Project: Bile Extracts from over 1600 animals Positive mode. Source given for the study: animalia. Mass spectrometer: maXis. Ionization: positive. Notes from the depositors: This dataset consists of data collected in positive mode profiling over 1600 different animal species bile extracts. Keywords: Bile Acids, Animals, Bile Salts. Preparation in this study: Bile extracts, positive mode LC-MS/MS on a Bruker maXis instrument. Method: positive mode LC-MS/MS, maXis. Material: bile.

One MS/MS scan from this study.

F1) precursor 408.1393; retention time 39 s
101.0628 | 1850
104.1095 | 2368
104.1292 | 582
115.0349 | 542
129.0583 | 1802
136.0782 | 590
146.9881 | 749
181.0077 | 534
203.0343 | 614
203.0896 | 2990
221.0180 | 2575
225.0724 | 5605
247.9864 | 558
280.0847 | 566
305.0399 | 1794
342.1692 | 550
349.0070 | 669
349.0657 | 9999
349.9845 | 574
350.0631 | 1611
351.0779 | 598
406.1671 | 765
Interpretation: Tentatively the lipid LPC 6:1;O2 (C14H28NO9P, [M+Na]+). Another ion of the same compound would help confirm this.
Assigned peaks: 203.0896: C7H16NaO5+; 225.0724: C9H14NaO5+; 305.0399: C9H15NaO8P+; 349.0657: C11H19NaO9P+ (C3H9N lost); 350.0631: C10H18NNaO9P+ (C4H10 lost)
